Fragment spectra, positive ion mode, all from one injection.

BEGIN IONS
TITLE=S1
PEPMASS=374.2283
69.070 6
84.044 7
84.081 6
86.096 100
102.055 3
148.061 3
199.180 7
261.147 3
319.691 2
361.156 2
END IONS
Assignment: [M+H]+ of C17H31N3O6; a weak lead is Ile-Ile-Glu, CCC(C)C(N)C(=O)NC(C(=O)NC(CCC(=O)O)C(=O)O)C(C)CC or something close to it. (p = 0.51). Retention time: 347 s. Energy setting: 50.
Peak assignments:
- 69.070: C5H9+
- 84.044: C4H6NO+
- 84.081: C5H10N+
- 86.096: C5H12N+
- 199.180: C11H23N2O+ loss of C6H9NO5
Possible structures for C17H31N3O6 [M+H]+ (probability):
- Ile-Ile-Glu, CCC(C)C(N)C(=O)NC(C(=O)NC(CCC(=O)O)C(=O)O)C(C)CC 0.16
- Leu-Leu-Glu, CC(C)CC(N)C(=O)NC(CC(C)C)C(=O)NC(CCC(=O)O)C(=O)O 0.10
- Ile-Leu-Glu, CCC(C)C(N)C(=O)NC(CC(C)C)C(=O)NC(CCC(=O)O)C(=O)O 0.07
- Leu-Ile-Glu, CCC(C)C(NC(=O)C(N)CC(C)C)C(=O)NC(CCC(=O)O)C(=O)O 0.05
- something else 0.62

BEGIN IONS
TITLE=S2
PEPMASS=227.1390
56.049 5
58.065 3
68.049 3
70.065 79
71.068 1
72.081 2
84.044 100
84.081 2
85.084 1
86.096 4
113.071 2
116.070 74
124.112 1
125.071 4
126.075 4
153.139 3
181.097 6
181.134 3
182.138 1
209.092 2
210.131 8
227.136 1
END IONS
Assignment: Ion C11H19N2O3+, likely [M+H]+ of C11H18N2O3; structure open. Class: Carboxylic acids and derivatives. (p = 0.87) The spectrum may be mixed. Retention time: 347 s. Energy setting: 50.
Peak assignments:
- 56.049: C3H6N+ loss of C8H13NO3
- 70.065: C4H8N+ loss of C7H11NO3
- 84.044: C4H6NO+ loss of C7H13NO2
- 86.096: C5H12N+ loss of C6H7NO3
- 116.070: C5H10NO2+ loss of C6H9NO
- 181.097: C9H13N2O2+ loss of C2H6O

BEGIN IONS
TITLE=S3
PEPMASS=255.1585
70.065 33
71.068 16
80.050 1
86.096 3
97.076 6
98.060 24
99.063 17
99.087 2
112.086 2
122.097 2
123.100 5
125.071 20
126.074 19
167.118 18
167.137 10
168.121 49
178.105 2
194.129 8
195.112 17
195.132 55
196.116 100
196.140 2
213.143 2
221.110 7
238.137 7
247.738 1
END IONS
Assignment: Fragments with one fitting formula: 97.076 C5H9N2+, 70.065 C4H8N+. Commonly read as 70.065 (proline immonium), though other structures fit. No formula scored well. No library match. The spectrum may be mixed. Retention time: 348 s. Energy setting: 50.

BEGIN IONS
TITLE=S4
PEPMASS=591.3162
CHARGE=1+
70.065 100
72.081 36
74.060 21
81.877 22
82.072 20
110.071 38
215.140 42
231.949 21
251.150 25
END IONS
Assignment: Fragments with one fitting formula: 110.071 C5H8N3+, 74.060 C3H8NO+, 72.081 C4H10N+, 70.065 C4H8N+. Commonly read as 110.071 (histidine immonium), 70.065 (proline immonium), though other structures fit. No formula scored well. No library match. Retention time: 348 s. Energy setting: 50.

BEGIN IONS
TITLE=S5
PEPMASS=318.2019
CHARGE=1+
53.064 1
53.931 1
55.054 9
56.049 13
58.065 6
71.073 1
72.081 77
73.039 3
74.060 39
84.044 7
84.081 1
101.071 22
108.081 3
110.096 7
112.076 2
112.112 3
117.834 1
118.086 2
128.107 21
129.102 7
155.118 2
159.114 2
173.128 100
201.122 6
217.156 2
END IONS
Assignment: [M+H]+ of C14H27N3O5; a weak lead is Thr-Val-Val, CC(C)C(NC(=O)C(NC(=O)C(N)C(C)O)C(C)C)C(=O)O or something close to it. (p = 0.59). Retention time: 348 s. Energy setting: 50.
Peak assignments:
- 55.054: C4H7+
- 56.049: C3H6N+
- 58.065: C3H8N+
- 72.081: C4H10N+
- 74.060: C3H8NO+
- 84.044: C4H6NO+
- 101.071: C4H9N2O+
- 110.096: C7H12N+
- 128.107: C7H14NO+ loss of C7H14N2O4
- 129.102: C6H13N2O+ loss of C8H15NO4
- 173.128: C8H17N2O2+ loss of C6H11NO3
- 201.122: C9H17N2O3+ loss of C5H11NO2
Possible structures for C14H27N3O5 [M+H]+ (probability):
- Thr-Val-Val, CC(C)C(NC(=O)C(NC(=O)C(N)C(C)O)C(C)C)C(=O)O 0.59
- something else 0.41

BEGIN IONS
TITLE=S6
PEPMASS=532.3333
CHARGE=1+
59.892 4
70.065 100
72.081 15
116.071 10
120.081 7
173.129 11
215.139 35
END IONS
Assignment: Fragments with one fitting formula: 120.081 C8H10N+, 116.071 C5H10NO2+, 72.081 C4H10N+, 70.065 C4H8N+. Commonly read as 70.065 (proline immonium), though other structures fit. No formula scored well. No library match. Retention time: 348 s. Energy setting: 50.

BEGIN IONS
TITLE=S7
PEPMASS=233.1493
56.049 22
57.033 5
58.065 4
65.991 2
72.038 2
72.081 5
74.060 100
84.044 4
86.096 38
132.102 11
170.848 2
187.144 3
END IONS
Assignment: Ion C10H21N2O4+, likely [M+H]+ of C10H20N2O4; structure open. (p = 0.99). Retention time: 348 s. Energy setting: 50.
Peak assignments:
- 56.049: C3H6N+ loss of C7H15NO4
- 57.033: C3H5O+ loss of C7H16N2O3
- 58.065: C3H8N+ loss of C7H13NO4
- 72.081: C4H10N+ loss of C6H11NO4
- 74.060: C3H8NO+ loss of C7H13NO3
- 86.096: C5H12N+ loss of C5H9NO4
- 132.102: C6H14NO2+ loss of C4H7NO2
Possible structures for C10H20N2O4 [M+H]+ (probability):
- Threonylleucine, CC(C)CC(NC(=O)C(N)C(C)O)C(=O)O 0.30
- Thr-Ile, CCC(C)C(NC(=O)C(N)C(C)O)C(=O)O 0.10
- something else 0.60

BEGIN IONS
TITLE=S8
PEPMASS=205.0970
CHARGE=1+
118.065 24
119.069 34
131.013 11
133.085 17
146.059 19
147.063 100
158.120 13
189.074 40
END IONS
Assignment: Composition C11H13N2O2+; not identified further. Much of the strong signal is not assigned to this ion. Retention time: 349 s. Energy setting: 50.

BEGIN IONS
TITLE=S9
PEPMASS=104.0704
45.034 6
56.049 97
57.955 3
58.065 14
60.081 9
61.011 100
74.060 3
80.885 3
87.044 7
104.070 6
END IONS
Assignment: Ion C4H10NO2+, likely [M+H]+ of C4H9NO2; structure open. (p = 0.85). Retention time: 349 s. Energy setting: 50.
Peak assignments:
- 45.034: C2H5O+ loss of C2H5NO
- 56.049: C3H6N+ loss of CH4O2
- 58.065: C3H8N+ loss of CH2O2
- 60.081: C3H10N+ loss of CO2
- 87.044: C4H7O2+ loss of NH3
- 104.070: precursor
Possible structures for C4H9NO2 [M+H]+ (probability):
- (3-aminooxetan-3-yl)methanol, NC1(CO)COC1 0.11
- something else 0.89

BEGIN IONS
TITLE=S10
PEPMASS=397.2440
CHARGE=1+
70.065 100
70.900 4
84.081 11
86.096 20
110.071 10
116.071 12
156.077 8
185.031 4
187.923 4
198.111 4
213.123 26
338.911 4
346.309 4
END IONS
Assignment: Fragments with one fitting formula: 156.077 C6H10N3O2+, 116.071 C5H10NO2+, 110.071 C5H8N3+, 86.096 C5H12N+, 84.081 C5H10N+, 70.065 C4H8N+. Commonly read as 86.096 (leucine or isoleucine immonium), 70.065 (proline immonium), though other structures fit. No formula scored well. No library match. Retention time: 349 s. Energy setting: 50.

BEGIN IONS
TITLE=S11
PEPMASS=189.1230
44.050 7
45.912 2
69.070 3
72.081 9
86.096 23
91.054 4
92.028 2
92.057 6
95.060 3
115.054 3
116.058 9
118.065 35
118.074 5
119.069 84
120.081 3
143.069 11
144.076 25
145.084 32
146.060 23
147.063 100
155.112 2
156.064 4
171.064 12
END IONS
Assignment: Composition C8H17N2O3+; not identified further. Much of the strong signal is not assigned to this ion. The spectrum may be mixed. Retention time: 349 s. Energy setting: 50.

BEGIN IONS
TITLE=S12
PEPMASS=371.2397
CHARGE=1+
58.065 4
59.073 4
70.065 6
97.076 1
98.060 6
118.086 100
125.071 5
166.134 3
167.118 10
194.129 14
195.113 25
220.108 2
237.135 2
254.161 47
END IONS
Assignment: Formula candidates: C16H31N6O4+, score 0.60. Top candidate: [M+H]+ of C16H30N6O4. If C16H31N6O4+: peaks explained: 254.161 C11H20N5O2+, 195.113 C10H15N2O2+, 194.129 C10H16N3O+, 167.118 C9H15N2O+, 125.071 C6H9N2O+, 118.086 C5H12NO2+, 98.060 C5H8NO+, 70.065 C4H8N+. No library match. Retention time: 349 s. Energy setting: 50.

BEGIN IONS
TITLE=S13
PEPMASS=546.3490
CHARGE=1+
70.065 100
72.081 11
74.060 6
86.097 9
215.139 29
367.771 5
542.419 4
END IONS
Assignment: Fragments with one fitting formula: 86.097 C5H12N+, 74.060 C3H8NO+, 72.081 C4H10N+, 70.065 C4H8N+. Commonly read as 70.065 (proline immonium), though other structures fit. No formula scored well. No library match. Retention time: 349 s. Energy setting: 50.

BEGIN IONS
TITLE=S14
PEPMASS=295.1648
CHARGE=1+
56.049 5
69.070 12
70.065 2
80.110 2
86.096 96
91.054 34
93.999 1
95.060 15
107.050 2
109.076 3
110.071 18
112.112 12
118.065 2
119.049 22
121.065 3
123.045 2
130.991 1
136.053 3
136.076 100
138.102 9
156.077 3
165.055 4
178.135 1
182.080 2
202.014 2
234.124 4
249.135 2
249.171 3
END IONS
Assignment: [M+H]+ of C15H22N2O4; a weak lead is H-Tyr-Ile-OH, CCC(C)C(NC(=O)C(N)Cc1ccc(O)cc1)C(=O)O or something close to it. Class: Carboxylic acids and derivatives. (p = 0.61). Retention time: 349 s. Energy setting: 50.
Peak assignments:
- 56.049: C3H6N+
- 69.070: C5H9+
- 86.096: C5H12N+
- 91.054: C7H7+
- 95.060: C5H7N2+
- 112.112: C7H14N+ loss of C8H9NO4
- 119.049: C8H7O+ loss of C7H16N2O3
- 136.076: C8H10NO+ loss of C7H13NO3
Possible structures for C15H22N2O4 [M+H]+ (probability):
- H-Tyr-Ile-OH, CCC(C)C(NC(=O)C(N)Cc1ccc(O)cc1)C(=O)O 0.25
- H-Tyr-Leu-OH, CC(C)CC(NC(=O)C(N)Cc1ccc(O)cc1)C(=O)O 0.07
- something else 0.68

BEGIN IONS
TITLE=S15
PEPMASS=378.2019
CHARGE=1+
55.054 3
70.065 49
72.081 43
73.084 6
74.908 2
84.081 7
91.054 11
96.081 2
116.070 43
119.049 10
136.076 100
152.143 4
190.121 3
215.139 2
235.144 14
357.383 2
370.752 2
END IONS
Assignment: [M+H]+ of C19H27N3O5; a weak lead is Tyr-Val-Pro, CC(C)C(NC(=O)C(N)Cc1ccc(O)cc1)C(=O)N1CCCC1C(=O)O or something close to it. Class: Carboxylic acids and derivatives. (p = 0.52). Retention time: 349 s. Energy setting: 50.
Peak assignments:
- 70.065: C4H8N+
- 72.081: C4H10N+
- 84.081: C5H10N+
- 91.054: C7H7+
- 116.070: C5H10NO2+
- 119.049: C8H7O+
- 136.076: C8H10NO+
- 235.144: C13H19N2O2+ loss of C6H9NO3
Possible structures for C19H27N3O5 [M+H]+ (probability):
- Val-Tyr-Pro, CC(C)C(N)C(=O)NC(Cc1ccc(O)cc1)C(=O)N1CCCC1C(=O)O 0.27
- Tyr-Val-Pro, CC(C)C(NC(=O)C(N)Cc1ccc(O)cc1)C(=O)N1CCCC1C(=O)O 0.20
- something else 0.53

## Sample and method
Organism: Escherichia coli
Acquired on: Thermo Orbitrap Exploris 240
Material: culture supernatant
Treatment: untreated growth control
Time: 2 h
Strain: clinical isolate
Sample: sample source: E coli bacteria medium supernatant
Dataset: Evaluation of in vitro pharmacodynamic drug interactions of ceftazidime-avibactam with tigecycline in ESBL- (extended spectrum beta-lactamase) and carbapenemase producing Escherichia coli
